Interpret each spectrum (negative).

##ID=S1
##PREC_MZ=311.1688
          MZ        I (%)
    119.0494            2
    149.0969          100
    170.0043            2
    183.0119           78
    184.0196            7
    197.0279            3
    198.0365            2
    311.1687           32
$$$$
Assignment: Tentative composition C17H27O3S-. Confidence 0.64. The spectrum may be mixed. Elutes at 395 s. CE 30.
Peaks:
149.0969: C10H13O-
183.0119: C8H7O3S-
311.1687: C17H27O3S- (precursor)

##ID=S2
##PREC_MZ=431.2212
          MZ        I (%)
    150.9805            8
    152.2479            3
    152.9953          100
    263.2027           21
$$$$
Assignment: Likely formula C21H37O7P ([M-H]-, ion C21H36O7P-). Class: Glycerophospholipids. Confidence 0.99. Elutes at 395 s. CE 30.
Peaks:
150.9805: C3H4O5P-
152.9953: C3H6O5P-

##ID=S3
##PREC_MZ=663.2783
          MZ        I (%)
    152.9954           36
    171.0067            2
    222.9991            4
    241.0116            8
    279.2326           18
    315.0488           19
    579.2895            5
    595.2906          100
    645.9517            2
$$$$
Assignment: Probably LPI 18:2, C27H49O12P, as [M-H+HCOONa]-. Another ion of the same compound would help confirm this. Confidence 0.86. Elutes at 401 s. CE 30.
Peaks:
222.9991: C4H9NaO7P-
279.2326: C18H31O2-
579.2895: C25H49NaO11P- (loss of C3O3)
595.2906: C27H48O12P- (loss of CHNaO2)

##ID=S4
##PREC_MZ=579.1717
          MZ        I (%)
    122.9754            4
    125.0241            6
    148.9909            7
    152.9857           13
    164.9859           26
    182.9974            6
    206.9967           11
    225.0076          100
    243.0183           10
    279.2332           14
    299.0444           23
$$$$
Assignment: Tentative formulas, best first: C31H31O9S- 0.23. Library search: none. The spectrum may be mixed. Elutes at 402 s. CE 30.

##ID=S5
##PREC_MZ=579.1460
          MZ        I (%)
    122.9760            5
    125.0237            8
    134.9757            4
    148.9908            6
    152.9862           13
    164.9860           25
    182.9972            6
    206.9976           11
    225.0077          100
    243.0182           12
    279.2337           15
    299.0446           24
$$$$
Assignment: Tentative formulas, best first: C21H31N4O11S2- 0.10. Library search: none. The spectrum may be mixed. Elutes at 403 s. CE 30.

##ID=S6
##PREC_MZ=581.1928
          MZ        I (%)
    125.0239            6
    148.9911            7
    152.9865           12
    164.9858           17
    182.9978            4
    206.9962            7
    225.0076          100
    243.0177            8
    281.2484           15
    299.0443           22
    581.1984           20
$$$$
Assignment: Tentative formulas, best first: C25H33N4O10S- 0.08. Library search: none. The spectrum may be mixed. Elutes at 428 s. CE 30.

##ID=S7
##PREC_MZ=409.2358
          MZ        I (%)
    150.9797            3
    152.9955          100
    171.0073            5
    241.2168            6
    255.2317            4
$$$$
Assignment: Probably LPA 16:0, C19H39O7P, as [M-H]-. Confidence 0.80. Elutes at 429 s. CE 30.
Peaks:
152.9955: C3H6O5P-
241.2168: C15H29O2-
255.2317: C16H31O2-

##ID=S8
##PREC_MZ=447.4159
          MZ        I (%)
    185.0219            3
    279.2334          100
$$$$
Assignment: Reads as multiply charged ion. Another ion of the same compound would help confirm this. Confidence 0.90. The spectrum may be mixed. Elutes at 437 s. CE 30.

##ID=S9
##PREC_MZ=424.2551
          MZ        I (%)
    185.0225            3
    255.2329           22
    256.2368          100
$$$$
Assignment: The ion is C20H40O7P-. The selected precursor is its M+1 isotope peak. Elutes at 449 s. CE 30.

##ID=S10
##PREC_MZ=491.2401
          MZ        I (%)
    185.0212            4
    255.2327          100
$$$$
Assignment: The ion is C21H41NaO9P-. Class: Glycerophospholipids. Another ion of the same compound would help confirm this. Confidence 0.98. Elutes at 450 s. CE 30.
Peaks:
255.2327: C16H31O2-

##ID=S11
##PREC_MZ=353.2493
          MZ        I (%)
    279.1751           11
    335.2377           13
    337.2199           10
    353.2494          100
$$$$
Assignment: Tentative composition C24H33O2-. Confidence 0.66. Elutes at 454 s. CE 30.
Ranked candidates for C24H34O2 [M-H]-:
Cc1cc(C(C)(C)C)c(O)c(-c2c(C)c(C)cc(C(C)(C)C)c2O)c1C 0.06
CC(C)c1cc(-c2cc(C(C)C)c(O)c(C(C)C)c2)cc(C(C)C)c1O 0.06
other 0.88
Peaks:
279.1751: C20H23O- (loss of C4H10O)
335.2377: C24H31O- (loss of H2O)
353.2494: C24H33O2- (precursor)

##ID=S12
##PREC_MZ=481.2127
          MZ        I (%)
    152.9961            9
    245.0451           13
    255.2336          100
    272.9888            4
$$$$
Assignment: Likely formula C22H39O7P ([M+Cl]-, ion C22H39ClO7P-). Another ion of the same compound would help confirm this. Confidence 0.81. Elutes at 460 s. CE 30.
Peaks:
255.2336: C16H31O2-

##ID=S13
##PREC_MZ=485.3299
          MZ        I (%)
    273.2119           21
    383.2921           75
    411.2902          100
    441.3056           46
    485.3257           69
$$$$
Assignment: Tentative composition C30H45O5-. A better scan would help confirm this. Elutes at 466 s. CE 30.

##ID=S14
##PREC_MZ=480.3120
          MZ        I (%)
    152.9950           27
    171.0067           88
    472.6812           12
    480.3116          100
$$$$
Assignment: Likely formula C23H48NO7P ([M-H]-, ion C23H47NO7P-). Class: Glycerophospholipids. Confidence 0.89. Elutes at 467 s. CE 30.
Peaks:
152.9950: C3H6O5P-
171.0067: C3H8O6P-
480.3116: C23H47NO7P- (precursor)

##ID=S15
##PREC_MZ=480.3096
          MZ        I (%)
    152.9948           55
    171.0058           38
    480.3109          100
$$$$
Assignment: Likely formula C23H48NO7P ([M-H]-, ion C23H47NO7P-). Class: Glycerophospholipids. A better scan would help confirm this. Confidence 0.83. Elutes at 468 s. CE 30.
Ranked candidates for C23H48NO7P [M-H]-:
GP-NAE 18:0, CCCCCCCCCCCCCCCCCC(=O)NCCOP(=O)(O)OCC(O)CO 0.13
other 0.87
Peaks:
152.9948: C3H6O5P-
171.0058: C3H8O6P-
480.3109: C23H47NO7P- (precursor)

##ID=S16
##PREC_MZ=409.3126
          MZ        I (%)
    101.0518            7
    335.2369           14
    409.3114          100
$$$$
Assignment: Tentative composition C28H41O2-. A better scan would help confirm this. Confidence 0.74. Elutes at 478 s. CE 30.
Peaks:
335.2369: C24H31O- (loss of C4H10O)
409.3114: C28H41O2- (precursor)

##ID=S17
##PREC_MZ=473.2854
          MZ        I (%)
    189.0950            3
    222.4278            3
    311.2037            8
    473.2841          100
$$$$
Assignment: The ion is C28H42O4P-. A better scan would help confirm this. Elutes at 479 s. CE 30.

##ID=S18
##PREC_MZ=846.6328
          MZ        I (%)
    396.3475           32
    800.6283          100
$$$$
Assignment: The ion is C46H88NO12-. Confidence 0.95. Elutes at 481 s. CE 30.
Peaks:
396.3475: C24H46NO3-
800.6283: C45H86NO10- (loss of CH2O2)

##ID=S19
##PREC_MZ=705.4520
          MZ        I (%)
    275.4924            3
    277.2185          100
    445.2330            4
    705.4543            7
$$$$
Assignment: Tentative composition C38H67NaO8P-. Another ion of the same compound would help confirm this. Elutes at 484 s. CE 30.

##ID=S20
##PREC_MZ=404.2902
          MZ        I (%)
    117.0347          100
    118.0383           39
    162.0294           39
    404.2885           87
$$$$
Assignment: Tentative composition C25H39O4-. The selected precursor is its M+1 isotope peak. Confidence 0.87. Elutes at 494 s. CE 30.

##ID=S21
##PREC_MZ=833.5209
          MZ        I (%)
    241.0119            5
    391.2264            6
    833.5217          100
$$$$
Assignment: Likely formula C43H79O13P ([M-H]-, ion C43H78O13P-). Class: Glycerophospholipids. A better scan would help confirm this. Confidence 0.93. Elutes at 498 s. CE 30.
Peaks:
241.0119: C6H10O8P-
833.5217: C43H78O13P- (precursor)

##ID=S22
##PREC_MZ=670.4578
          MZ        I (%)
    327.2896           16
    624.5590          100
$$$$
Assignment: Tentative composition C37H66O8P-. The selected precursor is its M+1 isotope peak. Elutes at 504 s. CE 30.

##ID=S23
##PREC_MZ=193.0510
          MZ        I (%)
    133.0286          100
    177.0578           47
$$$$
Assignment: The ion is C10H9O4-. Confidence 0.99. Elutes at 507 s. CE 30.
Peaks:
133.0286: C8H5O2- (loss of C2H4O2)

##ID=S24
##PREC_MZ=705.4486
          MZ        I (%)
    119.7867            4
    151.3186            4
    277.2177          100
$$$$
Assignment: Likely CCC=CCC=CCC=CCCCCCCCC(=O)OC(COC(=O)CCCCCCCCCCCCCCC)COP(=O)(O)OC or a close isomer (C38H69O8P, [M+Na-2H]-). Class: Glycerophospholipids. Another ion of the same compound would help confirm this. Confidence 0.77. Elutes at 510 s. CE 30.
Peaks:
277.2177: C18H29O2-

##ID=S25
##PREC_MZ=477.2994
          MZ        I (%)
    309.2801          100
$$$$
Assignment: Tentative composition C29H42NaO4-. Another ion of the same compound would help confirm this. Confidence 0.76. Elutes at 519 s. CE 30.
Peaks:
309.2801: C20H37O2-

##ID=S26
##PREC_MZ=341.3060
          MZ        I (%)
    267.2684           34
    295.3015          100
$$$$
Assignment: The ion is C21H41O3-. Class: Fatty Acyls. Confidence 1.00. Elutes at 533 s. CE 30.
Peaks:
267.2684: C18H35O- (loss of C3H6O2)
295.3015: C20H39O- (loss of CH2O2)

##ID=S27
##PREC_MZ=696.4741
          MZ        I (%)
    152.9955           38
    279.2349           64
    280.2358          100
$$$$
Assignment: Tentative composition C39H68O8P-. The selected precursor is its M+1 isotope peak. Elutes at 539 s. CE 30.

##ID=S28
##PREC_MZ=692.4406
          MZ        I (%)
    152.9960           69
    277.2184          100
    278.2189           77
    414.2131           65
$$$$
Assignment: Tentative composition C39H64O8P-. The selected precursor is its M+1 isotope peak. Elutes at 541 s. CE 30.

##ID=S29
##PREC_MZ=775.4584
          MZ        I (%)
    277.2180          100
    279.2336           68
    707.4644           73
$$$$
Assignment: Tentatively CCC=CCC=CCC=CCCCCCCCC(=O)OC(COC(=O)CCCCCCCC=CCC=CCCCCC)COP(=O)(O)OC or a related isomer (C40H69O8P, [M-H+HCOONa]-). Another ion of the same compound would help confirm this. Confidence 0.60. Elutes at 544 s. CE 30.
Peaks:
277.2180: C18H29O2-
279.2336: C18H31O2-

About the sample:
Sample origin: Ipomoea batatas
Mass spectrometer: Shimadzu LCMS-9030
Material: leaves
Extract: 80% methanol
Strain: Atacama
Method: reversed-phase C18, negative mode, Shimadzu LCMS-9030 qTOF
Run details: number: 2
Project: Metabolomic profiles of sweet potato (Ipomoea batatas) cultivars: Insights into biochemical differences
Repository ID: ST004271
